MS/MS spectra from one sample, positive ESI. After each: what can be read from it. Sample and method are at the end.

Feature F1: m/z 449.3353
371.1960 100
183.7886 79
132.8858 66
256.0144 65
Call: Best ion formula, uncertain: C26H45N2O4+. This scan alone may not settle the call. RT = 1909 s

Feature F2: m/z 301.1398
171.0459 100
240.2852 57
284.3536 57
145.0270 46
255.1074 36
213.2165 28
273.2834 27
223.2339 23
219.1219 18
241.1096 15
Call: Best ion formula, uncertain: C16H22NaO4+. This scan alone may not settle the call. RT = 1911 s

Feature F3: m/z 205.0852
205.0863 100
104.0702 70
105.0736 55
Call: Best ion formula, uncertain: C12H13O3+. This scan alone may not settle the call. RT = 1912 s

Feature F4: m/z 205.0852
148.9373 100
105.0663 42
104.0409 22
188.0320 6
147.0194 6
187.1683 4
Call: Best ion formula, uncertain: C12H13O3+. This scan alone may not settle the call. Much of the strong signal is not assigned to this ion. RT = 1912 s

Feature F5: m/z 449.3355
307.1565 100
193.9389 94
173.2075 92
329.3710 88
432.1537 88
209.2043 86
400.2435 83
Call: Best ion formula, uncertain: C26H45N2O4+. This scan alone may not settle the call. RT = 1918 s

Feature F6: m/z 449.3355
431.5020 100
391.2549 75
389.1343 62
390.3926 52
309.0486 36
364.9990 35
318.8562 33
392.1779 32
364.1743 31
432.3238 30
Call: Best ion formula, uncertain: C26H45N2O4+. This scan alone may not settle the call. Much of the strong signal is not assigned to this ion. RT = 1919 s

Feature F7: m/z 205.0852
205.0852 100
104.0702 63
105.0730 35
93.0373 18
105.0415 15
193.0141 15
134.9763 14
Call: Best ion formula, uncertain: C12H13O3+. This scan alone may not settle the call. RT = 1921 s

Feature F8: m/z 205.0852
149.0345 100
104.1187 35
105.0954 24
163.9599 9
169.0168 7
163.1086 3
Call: Ion formula C12H13O3+; adduct and structure open. This scan alone may not settle the call. Much of the strong signal is not assigned to this ion. RT = 1922 s

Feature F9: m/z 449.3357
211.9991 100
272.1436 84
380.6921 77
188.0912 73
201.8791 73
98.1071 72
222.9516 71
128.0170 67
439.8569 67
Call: Best ion formula, uncertain: C26H45N2O4+. This scan alone may not settle the call. RT = 1928 s

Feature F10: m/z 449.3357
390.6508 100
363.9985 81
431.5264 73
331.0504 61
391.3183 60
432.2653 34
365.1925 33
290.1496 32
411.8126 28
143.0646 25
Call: Best ion formula, uncertain: C26H45N2O4+. This scan alone may not settle the call. Much of the strong signal is not assigned to this ion. RT = 1929 s

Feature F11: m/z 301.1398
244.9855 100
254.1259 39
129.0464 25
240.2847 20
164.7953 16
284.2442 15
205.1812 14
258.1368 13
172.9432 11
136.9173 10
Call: Best ion formula, uncertain: C16H22NaO4+. This scan alone may not settle the call. RT = 1931 s

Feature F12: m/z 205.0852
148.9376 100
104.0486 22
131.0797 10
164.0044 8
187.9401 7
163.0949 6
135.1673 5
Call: Best ion formula, uncertain: C12H13O3+. This scan alone may not settle the call. Much of the strong signal is not assigned to this ion. RT = 1932 s

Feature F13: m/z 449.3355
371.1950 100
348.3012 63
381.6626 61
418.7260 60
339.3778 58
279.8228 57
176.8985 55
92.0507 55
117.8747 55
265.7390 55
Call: Best ion formula, uncertain: C26H45N2O4+. This scan alone may not settle the call. RT = 1938 s

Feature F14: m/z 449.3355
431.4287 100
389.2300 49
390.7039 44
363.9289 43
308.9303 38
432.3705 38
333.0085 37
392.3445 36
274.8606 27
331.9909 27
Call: Best ion formula, uncertain: C26H45N2O4+. This scan alone may not settle the call. Much of the strong signal is not assigned to this ion. RT = 1939 s

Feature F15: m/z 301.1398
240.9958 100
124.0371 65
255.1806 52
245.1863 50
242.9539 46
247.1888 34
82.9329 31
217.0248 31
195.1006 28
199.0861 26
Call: Best ion formula, uncertain: C16H22NaO4+. This scan alone may not settle the call. RT = 1940 s

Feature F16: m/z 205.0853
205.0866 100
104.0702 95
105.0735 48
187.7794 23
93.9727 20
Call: Best ion formula, uncertain: C12H13O3+. This scan alone may not settle the call. RT = 1940 s

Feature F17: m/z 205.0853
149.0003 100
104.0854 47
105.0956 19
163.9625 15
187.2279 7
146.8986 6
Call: Best ion formula, uncertain: C12H13O3+. This scan alone may not settle the call. Much of the strong signal is not assigned to this ion. RT = 1941 s

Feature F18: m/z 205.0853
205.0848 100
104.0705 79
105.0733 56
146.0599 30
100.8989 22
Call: Ion formula C12H13O3+; adduct and structure open. This scan alone may not settle the call. RT = 1950 s

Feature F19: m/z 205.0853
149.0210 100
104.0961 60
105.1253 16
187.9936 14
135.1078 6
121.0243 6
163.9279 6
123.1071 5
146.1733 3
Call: Best ion formula, uncertain: C12H13O3+. This scan alone may not settle the call. Much of the strong signal is not assigned to this ion. RT = 1951 s

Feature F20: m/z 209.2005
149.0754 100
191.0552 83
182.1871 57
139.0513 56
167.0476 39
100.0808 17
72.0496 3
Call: Likely siloxane background ion. This scan alone may not settle the call. Estimated probability 0.86. RT = 1957 s

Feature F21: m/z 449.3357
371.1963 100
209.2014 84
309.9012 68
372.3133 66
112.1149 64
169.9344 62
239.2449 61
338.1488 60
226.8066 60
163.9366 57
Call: Best ion formula, uncertain: C26H45N2O4+. This scan alone may not settle the call. RT = 1957 s

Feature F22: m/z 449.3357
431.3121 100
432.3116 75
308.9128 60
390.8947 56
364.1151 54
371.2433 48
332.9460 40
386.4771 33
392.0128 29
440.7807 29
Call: Best ion formula, uncertain: C26H45N2O4+. RT = 1958 s

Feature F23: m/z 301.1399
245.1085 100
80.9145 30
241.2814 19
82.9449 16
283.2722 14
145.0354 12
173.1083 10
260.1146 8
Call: Best ion formula, uncertain: C16H22NaO4+. This scan alone may not settle the call. RT = 1960 s

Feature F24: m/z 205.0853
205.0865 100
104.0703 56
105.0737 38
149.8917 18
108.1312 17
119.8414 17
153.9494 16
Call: Ion formula C12H13O3+; adduct and structure open. This scan alone may not settle the call. RT = 1960 s

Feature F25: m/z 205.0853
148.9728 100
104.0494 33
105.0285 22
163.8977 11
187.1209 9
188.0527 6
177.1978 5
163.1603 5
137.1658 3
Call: Best ion formula, uncertain: C12H13O3+. This scan alone may not settle the call. Much of the strong signal is not assigned to this ion. RT = 1961 s

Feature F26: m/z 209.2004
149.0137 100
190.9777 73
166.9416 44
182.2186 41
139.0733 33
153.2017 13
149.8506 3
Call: Likely siloxane background ion. This scan alone may not settle the call. Estimated probability 0.91. RT = 1966 s

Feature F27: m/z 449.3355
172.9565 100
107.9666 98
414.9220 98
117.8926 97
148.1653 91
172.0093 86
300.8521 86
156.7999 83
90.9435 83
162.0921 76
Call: Best ion formula, uncertain: C26H45N2O4+. This scan alone may not settle the call. RT = 1967 s

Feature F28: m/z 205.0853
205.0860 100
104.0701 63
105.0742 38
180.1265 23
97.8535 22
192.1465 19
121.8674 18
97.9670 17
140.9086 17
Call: Best ion formula, uncertain: C12H13O3+. This scan alone may not settle the call. RT = 1970 s

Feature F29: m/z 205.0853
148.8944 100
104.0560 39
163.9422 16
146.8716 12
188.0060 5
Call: Best ion formula, uncertain: C12H13O3+. This scan alone may not settle the call. Much of the strong signal is not assigned to this ion. RT = 1970 s

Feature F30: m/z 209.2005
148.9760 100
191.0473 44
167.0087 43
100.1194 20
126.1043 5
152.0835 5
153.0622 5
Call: Likely siloxane background ion. This scan alone may not settle the call. Estimated probability 0.85. RT = 1976 s

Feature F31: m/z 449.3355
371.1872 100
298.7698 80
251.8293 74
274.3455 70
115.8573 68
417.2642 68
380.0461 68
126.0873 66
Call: Ion formula C26H45N2O4+; adduct and structure open. This scan alone may not settle the call. RT = 1976 s

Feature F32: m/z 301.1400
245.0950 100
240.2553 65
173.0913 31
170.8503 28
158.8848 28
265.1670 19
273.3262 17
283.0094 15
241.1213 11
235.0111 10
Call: Best ion formula, uncertain: C16H22NaO4+. This scan alone may not settle the call. RT = 1979 s

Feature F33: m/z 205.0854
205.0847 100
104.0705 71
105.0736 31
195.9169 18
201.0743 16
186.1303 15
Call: Best ion formula, uncertain: C12H13O3+. This scan alone may not settle the call. RT = 1979 s

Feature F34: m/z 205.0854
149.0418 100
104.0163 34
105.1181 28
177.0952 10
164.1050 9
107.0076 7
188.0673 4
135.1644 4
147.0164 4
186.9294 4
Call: Best ion formula, uncertain: C12H13O3+. This scan alone may not settle the call. Much of the strong signal is not assigned to this ion. RT = 1980 s

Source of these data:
Organism or sample type: Homo sapiens
Instrument: LTQ Velos ETD
Study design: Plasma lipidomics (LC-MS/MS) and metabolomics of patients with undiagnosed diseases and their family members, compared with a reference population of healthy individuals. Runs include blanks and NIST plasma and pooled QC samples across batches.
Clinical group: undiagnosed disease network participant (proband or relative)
Method: LC-MS/MS lipidomics, positive mode
Material: blood plasma
Dataset: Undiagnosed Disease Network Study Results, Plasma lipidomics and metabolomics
